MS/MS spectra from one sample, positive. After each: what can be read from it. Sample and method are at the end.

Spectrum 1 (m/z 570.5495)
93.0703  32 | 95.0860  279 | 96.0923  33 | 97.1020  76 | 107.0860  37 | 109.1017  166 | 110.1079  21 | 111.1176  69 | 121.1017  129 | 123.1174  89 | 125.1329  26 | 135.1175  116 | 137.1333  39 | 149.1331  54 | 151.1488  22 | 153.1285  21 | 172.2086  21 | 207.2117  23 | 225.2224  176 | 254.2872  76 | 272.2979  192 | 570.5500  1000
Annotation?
Low-mass fragments fit 153.1285 C10H17O+, 151.1488 C11H19+, 149.1331 C11H17+, 137.1333 C10H17+, 135.1175 C10H15+, 125.1329 C9H17+, 123.1174 C9H15+, 121.1017 C9H13+, 111.1176 C8H15+, 109.1017 C8H13+, 107.0860 C8H11+, 97.1020 C7H13+, 95.0860 C7H11+, 93.0703 C7H9+. RT 15.9 min.

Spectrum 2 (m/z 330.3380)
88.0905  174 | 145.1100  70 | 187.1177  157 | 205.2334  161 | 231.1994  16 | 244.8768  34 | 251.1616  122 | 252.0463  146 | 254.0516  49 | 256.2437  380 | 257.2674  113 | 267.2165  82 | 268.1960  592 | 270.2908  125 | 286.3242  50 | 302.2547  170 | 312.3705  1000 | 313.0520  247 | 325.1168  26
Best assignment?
Best ion formula, uncertain: C20H44NO2+. Much of the strong signal is not assigned to this ion. RT 15.9 min.

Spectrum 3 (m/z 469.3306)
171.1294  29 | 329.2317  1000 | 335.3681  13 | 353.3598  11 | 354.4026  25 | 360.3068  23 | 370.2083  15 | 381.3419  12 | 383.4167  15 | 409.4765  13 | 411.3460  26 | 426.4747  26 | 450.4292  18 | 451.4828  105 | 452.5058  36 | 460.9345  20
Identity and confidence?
Best ion formula, uncertain: C28H46NaO4+. This ion alone may not settle the call. Much of the strong signal is not assigned to this ion. RT 15.9 min.

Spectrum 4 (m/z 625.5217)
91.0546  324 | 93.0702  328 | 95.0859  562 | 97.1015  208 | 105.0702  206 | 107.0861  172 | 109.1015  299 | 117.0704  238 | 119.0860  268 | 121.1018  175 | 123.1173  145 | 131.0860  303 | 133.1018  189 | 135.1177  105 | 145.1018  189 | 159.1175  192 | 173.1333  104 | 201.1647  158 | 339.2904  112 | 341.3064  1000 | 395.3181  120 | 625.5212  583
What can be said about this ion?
Best ion formula, uncertain: C41H69O4+. RT 16.0 min.
Peak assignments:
- 91.0546: C7H7+
- 93.0702: C7H9+
- 95.0859: C7H11+
- 97.1015: C7H13+
- 105.0702: C8H9+
- 107.0861: C8H11+
- 109.1015: C8H13+
- 117.0704: C9H9+
- 119.0860: C9H11+
- 121.1018: C9H13+
- 123.1173: C9H15+
- 131.0860: C10H11+
- 133.1018: C10H13+
- 135.1177: C10H15+
- 145.1018: C11H13+
- 159.1175: C12H15+
- 173.1333: C13H17+
- 201.1647: C15H21+
- 339.2904: C21H39O3+
- 341.3064: C21H41O3+
- 395.3181: C24H43O4+
- 625.5212: precursor

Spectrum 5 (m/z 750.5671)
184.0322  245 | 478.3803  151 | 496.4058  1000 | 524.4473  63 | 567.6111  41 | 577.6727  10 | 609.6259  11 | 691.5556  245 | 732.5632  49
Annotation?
Best ion formula, uncertain: C40H81NO9P+. A better scan would help confirm this. Estimated probability 0.70. RT 16.0 min.
Peak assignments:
- 524.4473: C28H63NO5P+
- 567.6111: C38H79O2+

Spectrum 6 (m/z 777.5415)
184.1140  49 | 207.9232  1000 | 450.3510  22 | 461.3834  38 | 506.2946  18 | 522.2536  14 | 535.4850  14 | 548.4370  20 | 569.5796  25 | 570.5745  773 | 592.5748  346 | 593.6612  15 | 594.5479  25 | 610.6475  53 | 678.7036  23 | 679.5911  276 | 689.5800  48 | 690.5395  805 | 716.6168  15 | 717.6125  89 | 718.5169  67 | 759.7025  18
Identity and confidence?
Best ion formula, uncertain: C40H78N2O10P+. RT 16.1 min.

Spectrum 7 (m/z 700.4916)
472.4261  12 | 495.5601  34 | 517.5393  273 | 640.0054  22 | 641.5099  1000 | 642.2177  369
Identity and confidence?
Ion formula C36H72NNaO8P+; adduct and structure open. A better scan would help confirm this. Much of the strong signal is not assigned to this ion. RT 16.1 min.

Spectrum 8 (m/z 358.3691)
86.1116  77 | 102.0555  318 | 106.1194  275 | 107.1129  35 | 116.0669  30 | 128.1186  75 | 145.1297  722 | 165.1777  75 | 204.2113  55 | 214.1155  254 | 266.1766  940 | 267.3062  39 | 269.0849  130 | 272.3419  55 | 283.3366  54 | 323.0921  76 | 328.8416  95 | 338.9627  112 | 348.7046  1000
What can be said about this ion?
Best ion formula, uncertain: C22H48NO2+. Much of the strong signal is not assigned to this ion. RT 16.2 min.

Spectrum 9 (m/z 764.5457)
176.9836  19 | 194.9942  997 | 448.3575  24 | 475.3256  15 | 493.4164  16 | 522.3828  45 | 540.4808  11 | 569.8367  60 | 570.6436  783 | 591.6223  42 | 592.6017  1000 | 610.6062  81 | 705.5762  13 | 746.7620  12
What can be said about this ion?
Best ion formula, uncertain: C40H79NO10P+. A better scan would help confirm this. RT 16.2 min.

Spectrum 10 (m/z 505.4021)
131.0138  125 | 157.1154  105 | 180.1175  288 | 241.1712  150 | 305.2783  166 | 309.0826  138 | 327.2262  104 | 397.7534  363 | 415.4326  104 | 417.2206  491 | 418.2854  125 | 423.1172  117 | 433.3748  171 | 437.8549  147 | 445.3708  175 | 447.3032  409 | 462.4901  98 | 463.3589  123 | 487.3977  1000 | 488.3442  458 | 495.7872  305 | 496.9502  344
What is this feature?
Best ion formula, uncertain: C30H53N2O4+. A better scan would help confirm this. Much of the strong signal is not assigned to this ion. RT 16.3 min.

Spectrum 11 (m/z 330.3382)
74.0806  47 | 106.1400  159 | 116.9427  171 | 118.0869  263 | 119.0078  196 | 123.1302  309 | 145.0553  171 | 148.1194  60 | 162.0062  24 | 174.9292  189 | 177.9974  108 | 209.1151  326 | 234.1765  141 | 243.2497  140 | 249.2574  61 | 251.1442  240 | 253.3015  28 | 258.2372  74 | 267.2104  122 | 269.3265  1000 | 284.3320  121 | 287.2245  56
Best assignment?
Best ion formula, uncertain: C20H44NO2+. Much of the strong signal is not assigned to this ion. RT 16.4 min.

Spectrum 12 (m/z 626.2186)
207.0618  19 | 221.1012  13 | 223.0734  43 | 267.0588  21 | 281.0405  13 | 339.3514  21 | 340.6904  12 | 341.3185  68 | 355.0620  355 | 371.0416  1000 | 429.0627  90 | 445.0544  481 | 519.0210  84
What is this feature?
Likely siloxane background ion. A better scan would help confirm this. Estimated probability 0.93. RT 16.4 min.

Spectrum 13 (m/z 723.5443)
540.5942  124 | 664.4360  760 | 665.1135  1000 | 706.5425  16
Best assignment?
Ion formula C39H77N2NaO6P+; adduct and structure open. A better scan would help confirm this. Much of the strong signal is not assigned to this ion. RT 16.5 min.

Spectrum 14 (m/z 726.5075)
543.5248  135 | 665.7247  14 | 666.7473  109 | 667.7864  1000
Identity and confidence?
Best ion formula, uncertain: C38H74NNaO8P+. A better scan would help confirm this. Much of the strong signal is not assigned to this ion. RT 16.5 min.

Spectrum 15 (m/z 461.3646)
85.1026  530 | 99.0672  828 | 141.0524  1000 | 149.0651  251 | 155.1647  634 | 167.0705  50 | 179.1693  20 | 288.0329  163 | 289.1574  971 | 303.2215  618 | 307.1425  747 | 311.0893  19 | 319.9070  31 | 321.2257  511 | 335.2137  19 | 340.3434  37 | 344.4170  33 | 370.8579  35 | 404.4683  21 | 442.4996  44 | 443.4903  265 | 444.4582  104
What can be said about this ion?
Best ion formula, uncertain: C29H49O4+. A better scan would help confirm this. Much of the strong signal is not assigned to this ion. RT 16.6 min.

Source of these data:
Species: Homo sapiens
Acquired on: LTQ Orbitrap Velos
Preparation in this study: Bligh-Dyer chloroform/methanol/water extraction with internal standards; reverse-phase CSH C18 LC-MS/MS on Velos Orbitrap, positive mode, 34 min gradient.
Time: 48 h
Treatment: viral protein NSP11 plasmid
Material: cells
Strain: HEK293T
Project: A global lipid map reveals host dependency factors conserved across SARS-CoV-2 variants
